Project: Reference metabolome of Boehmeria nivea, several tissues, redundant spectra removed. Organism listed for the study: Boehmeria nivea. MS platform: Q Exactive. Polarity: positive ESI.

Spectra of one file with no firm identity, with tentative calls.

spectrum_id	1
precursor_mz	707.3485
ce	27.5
365.2324: 100 <C21H33O5+>, 347.2218: 13 <C21H31O4+>, 291.1955: 65 <C18H27O3+>, 273.1851: 15 <C18H25O2+>, 217.1589: 8 <C15H21O+>,
145.1013: 6 <C11H13+>, 135.0806: 28 <C9H11O+>, 131.0858: 10 <C10H11+>, 117.0703: 6 <C9H9+>, 113.0601: 38 <C6H9O2+>,
109.0652: 35 <C7H9O+>, 107.0860: 8 <C8H11+>, 105.0703: 7 <C8H9+>, 95.0861: 6 <C7H11+>, 95.0497: 33 <C6H7O+>,
93.0704: 10 <C7H9+>, 91.0548: 11 <C7H7+>, 85.0655: 13 <C5H9O+>, 81.0706: 11 <C6H9+>, 79.0550: 12 <C6H7+>,
67.0551: 21 <C5H7+>, 57.0344: 16 <C3H5O+>
Call: Ion C33H55O16+, likely [M+H]+ of C33H54O16; structure open.

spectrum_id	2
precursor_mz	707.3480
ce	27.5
365.2323: 100 <C21H33O5+>, 347.2213: 5, 291.1954: 36 <C18H27O3+>, 273.1849: 10 <C18H25O2+>, 217.1588: 5 <C15H21O+>,
145.1013: 5 <C11H13+>, 135.0806: 21 <C9H11O+>, 131.0856: 8 <C10H11+>, 117.0701: 5 <C9H9+>, 113.0600: 42 <C6H9O2+>,
109.0652: 27 <C7H9O+>, 107.0860: 7 <C8H11+>, 105.0703: 8 <C8H9+>, 95.0860: 5 <C7H11+>, 95.0497: 29 <C6H7O+>,
93.0704: 10 <C7H9+>, 91.0548: 9 <C7H7+>, 85.0654: 14 <C5H9O+>, 81.0705: 8 <C6H9+>, 79.0550: 9 <C6H7+>,
67.0551: 20 <C5H7+>, 57.0344: 16 <C3H5O+>
Call: Ion C33H55O16+, likely [M+H]+ of C33H54O16; structure open.

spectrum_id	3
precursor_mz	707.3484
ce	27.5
365.2325: 100 <C21H33O5+>, 291.1956: 45 <C18H27O3+>, 285.1696: 58 <C15H25O5+>, 273.1847: 17, 211.1331: 15 <C12H19O3+>,
193.1226: 25 <C12H17O2+>, 133.1013: 20 <C10H13+>, 109.1016: 17 <C8H13+>, 107.0860: 18 <C8H11+>, 105.0704: 22 <C8H9+>,
97.0289: 13 <C5H5O2+>, 95.0498: 15 <C6H7O+>, 93.0705: 23 <C7H9+>, 91.0548: 26 <C7H7+>, 85.0291: 18 <C4H5O2+>,
83.0862: 13 <C6H11+>, 81.0706: 36 <C6H9+>, 81.0342: 35 <C5H5O+>, 79.0549: 27 <C6H7+>, 69.0707: 16 <C5H9+>,
67.0551: 26 <C5H7+>, 55.0551: 17 <C4H7+>
Call: Best ion formula, uncertain: C33H55O16+.

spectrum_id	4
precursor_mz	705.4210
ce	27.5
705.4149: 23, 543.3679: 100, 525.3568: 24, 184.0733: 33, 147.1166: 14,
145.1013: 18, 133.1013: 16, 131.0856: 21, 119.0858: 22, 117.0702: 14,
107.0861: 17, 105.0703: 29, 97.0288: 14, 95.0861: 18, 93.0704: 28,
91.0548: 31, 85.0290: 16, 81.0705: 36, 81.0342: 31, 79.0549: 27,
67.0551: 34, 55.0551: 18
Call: Fragments with one fitting formula: 145.1013 C11H13+, 133.1013 C10H13+, 131.0856 C10H11+, 119.0858 C9H11+, 117.0702 C9H9+, 107.0861 C8H11+, 105.0703 C8H9+, 97.0288 C5H5O2+, 95.0861 C7H11+, 93.0704 C7H9+, 91.0548 C7H7+, 85.0290 C4H5O2+, 81.0705 C6H9+, 81.0342 C5H5O+, 79.0549 C6H7+. Possible markers: 91.0548 (benzyl or tropylium). No confident formula. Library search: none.

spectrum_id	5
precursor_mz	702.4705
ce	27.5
702.4636: 10, 184.0733: 100 <C5H15NO4P+>, 125.0000: 24 <C2H6O4P+>, 86.0970: 35 <C5H12N+>, 60.0816: 7 <C3H10N+>
Call: Best ion formula, uncertain: C37H69NO9P+.

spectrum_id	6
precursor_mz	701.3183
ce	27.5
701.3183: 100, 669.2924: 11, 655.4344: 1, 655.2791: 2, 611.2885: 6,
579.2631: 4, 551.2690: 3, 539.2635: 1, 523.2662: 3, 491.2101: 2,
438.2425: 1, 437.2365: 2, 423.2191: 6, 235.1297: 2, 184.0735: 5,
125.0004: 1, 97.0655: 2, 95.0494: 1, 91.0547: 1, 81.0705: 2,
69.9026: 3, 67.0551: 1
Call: Neutral losses: CH4O to 669.2924, C2H6O to 655.2791. Fragments with one fitting formula: 97.0655 C6H9O+, 95.0494 C6H7O+, 91.0547 C7H7+, 81.0705 C6H9+. No confident formula. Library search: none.

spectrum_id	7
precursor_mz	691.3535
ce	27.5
349.2373: 100 <C21H33O4+>, 275.2006: 18 <C18H27O2+>, 179.1430: 5 <C12H19O+>, 159.1170: 5 <C12H15+>, 147.1168: 5 <C11H15+>,
145.1012: 5 <C11H13+>, 133.1013: 12 <C10H13+>, 131.0857: 6 <C10H11+>, 119.0858: 10 <C9H11+>, 107.0860: 6 <C8H11+>,
107.0496: 7 <C7H7O+>, 105.0703: 20 <C8H9+>, 97.0654: 11 <C6H9O+>, 95.0861: 10 <C7H11+>, 93.0704: 11 <C7H9+>,
91.0548: 13 <C7H7+>, 81.0706: 16 <C6H9+>, 81.0342: 6 <C5H5O+>, 79.0550: 10 <C6H7+>, 69.0707: 12 <C5H9+>,
67.0551: 11 <C5H7+>, 55.0187: 6 <C3H3O+>
Call: Ion C33H55O15+, likely [M+H]+ of C33H54O15; structure open.

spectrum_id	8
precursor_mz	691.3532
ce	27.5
367.2477: 40, 349.2374: 100 <C21H33O4+>, 275.2008: 51 <C18H27O2+>, 269.1749: 23 <C15H25O4+>, 227.1277: 17 <C12H19O4+>,
145.1013: 18 <C11H13+>, 133.1013: 18 <C10H13+>, 125.0964: 15 <C8H13O+>, 119.0857: 18 <C9H11+>, 107.0860: 33 <C8H11+>,
105.0704: 27 <C8H9+>, 97.0654: 19 <C6H9O+>, 97.0290: 15 <C5H5O2+>, 95.0861: 16 <C7H11+>, 93.0704: 29 <C7H9+>,
91.0549: 26 <C7H7+>, 85.0291: 27 <C4H5O2+>, 81.0706: 30 <C6H9+>, 79.0550: 31 <C6H7+>, 67.0551: 31 <C5H7+>,
61.0293: 23 <C2H5O2+>, 55.0551: 18 <C4H7+>
Call: Best ion formula, uncertain: C33H55O15+.

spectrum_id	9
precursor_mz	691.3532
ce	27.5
367.2480: 24 <C21H35O5+>, 349.2372: 100 <C21H33O4+>, 275.2006: 40 <C18H27O2+>, 227.1278: 22 <C12H19O4+>, 189.1122: 15 <C9H17O4+>,
149.0961: 15 <C10H13O+>, 125.0962: 17 <C8H13O+>, 119.0858: 16 <C9H11+>, 107.0859: 34 <C8H11+>, 105.0703: 23 <C8H9+>,
97.1016: 18 <C7H13+>, 97.0652: 15 <C6H9O+>, 97.0290: 21 <C5H5O2+>, 93.0704: 27 <C7H9+>, 91.0548: 23 <C7H7+>,
85.0290: 25 <C4H5O2+>, 81.0706: 33 <C6H9+>, 79.0549: 30 <C6H7+>, 69.0707: 18 <C5H9+>, 67.0550: 31 <C5H7+>,
61.0293: 23 <C2H5O2+>, 55.0551: 19 <C4H7+>
Call: Ion C33H55O15+, likely [M+H]+ of C33H54O15; structure open.

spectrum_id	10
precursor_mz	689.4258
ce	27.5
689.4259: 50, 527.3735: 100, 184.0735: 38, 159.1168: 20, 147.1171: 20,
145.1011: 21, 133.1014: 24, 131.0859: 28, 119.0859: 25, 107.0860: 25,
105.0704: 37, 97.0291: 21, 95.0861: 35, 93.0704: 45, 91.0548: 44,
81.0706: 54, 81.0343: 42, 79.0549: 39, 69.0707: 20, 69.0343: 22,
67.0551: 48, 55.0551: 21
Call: Neutral losses: C6H10O5 to 527.3735. Fragments with one fitting formula: 159.1168 C12H15+, 147.1171 C11H15+, 145.1011 C11H13+, 133.1014 C10H13+, 131.0859 C10H11+, 119.0859 C9H11+, 107.0860 C8H11+, 105.0704 C8H9+, 97.0291 C5H5O2+, 95.0861 C7H11+, 93.0704 C7H9+, 91.0548 C7H7+, 81.0706 C6H9+, 81.0343 C5H5O+, 79.0549 C6H7+. Possible markers: 91.0548 (benzyl or tropylium). No confident formula. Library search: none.

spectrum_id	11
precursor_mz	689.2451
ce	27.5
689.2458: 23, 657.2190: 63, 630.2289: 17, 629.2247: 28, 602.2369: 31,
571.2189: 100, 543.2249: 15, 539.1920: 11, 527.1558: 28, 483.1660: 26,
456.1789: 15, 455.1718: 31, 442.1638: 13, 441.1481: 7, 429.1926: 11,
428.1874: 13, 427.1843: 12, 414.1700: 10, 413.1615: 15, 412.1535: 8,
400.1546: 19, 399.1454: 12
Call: Neutral losses: C2H4O2 to 629.2247. Formula candidates: C35H37N4O11+ (95% of fragment height). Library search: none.

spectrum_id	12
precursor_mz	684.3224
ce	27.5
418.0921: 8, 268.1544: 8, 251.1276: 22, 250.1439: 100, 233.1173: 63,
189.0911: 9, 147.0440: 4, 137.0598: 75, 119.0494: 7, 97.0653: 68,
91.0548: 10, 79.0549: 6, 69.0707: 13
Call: Fragments with one fitting formula: 97.0653 C6H9O+, 91.0548 C7H7+, 79.0549 C6H7+. No confident formula. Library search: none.

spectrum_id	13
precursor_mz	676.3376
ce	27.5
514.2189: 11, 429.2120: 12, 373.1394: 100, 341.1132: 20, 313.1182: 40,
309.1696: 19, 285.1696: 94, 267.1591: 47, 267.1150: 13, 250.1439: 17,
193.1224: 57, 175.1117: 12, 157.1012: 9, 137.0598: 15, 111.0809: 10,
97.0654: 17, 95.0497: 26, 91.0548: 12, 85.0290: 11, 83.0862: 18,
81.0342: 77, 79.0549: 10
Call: Fragments with one fitting formula: 157.1012 C12H13+, 111.0809 C7H11O+, 97.0654 C6H9O+, 95.0497 C6H7O+, 91.0548 C7H7+, 85.0290 C4H5O2+, 83.0862 C6H11+, 81.0342 C5H5O+, 79.0549 C6H7+. No confident formula. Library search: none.

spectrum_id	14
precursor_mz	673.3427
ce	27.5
413.2169: 51 <C21H33O8+>, 349.2376: 93 <C21H33O4+>, 275.2007: 70 <C18H27O2+>, 269.1747: 51 <C15H25O4+>, 173.0447: 39 <C7H9O5+>,
133.1013: 41 <C10H13+>, 131.0857: 36 <C10H11+>, 127.0393: 42 <C6H7O3+>, 119.0860: 39 <C9H11+>, 107.0859: 45 <C8H11+>,
105.0703: 57 <C8H9+>, 97.0289: 93 <C5H5O2+>, 95.0861: 48 <C7H11+>, 93.0705: 70 <C7H9+>, 91.0548: 59 <C7H7+>,
85.0290: 65 <C4H5O2+>, 83.0499: 38 <C5H7O+>, 81.0706: 100 <C6H9+>, 81.0342: 96 <C5H5O+>, 79.0550: 62 <C6H7+>,
69.0343: 72 <C4H5O+>, 67.0551: 73 <C5H7+>
Call: Best ion formula, uncertain: C33H53O14+.

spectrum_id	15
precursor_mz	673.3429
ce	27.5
349.2374: 100 <C21H33O4+>, 275.2008: 74 <C18H27O2+>, 145.1013: 25 <C11H13+>, 133.1014: 26 <C10H13+>, 131.0858: 24 <C10H11+>,
127.0393: 33 <C6H7O3+>, 119.0859: 30 <C9H11+>, 107.0860: 38 <C8H11+>, 105.0703: 35 <C8H9+>, 97.0290: 54 <C5H5O2+>,
95.0861: 28 <C7H11+>, 93.0705: 42 <C7H9+>, 91.0549: 39 <C7H7+>, 85.0291: 47 <C4H5O2+>, 81.0706: 54 <C6H9+>,
81.0342: 45 <C5H5O+>, 79.0550: 42 <C6H7+>, 69.0707: 31 <C5H9+>, 69.0343: 43 <C4H5O+>, 67.0551: 49 <C5H7+>,
61.0293: 32 <C2H5O2+>, 55.0552: 26 <C4H7+>
Call: Best ion formula, uncertain: C33H53O14+.
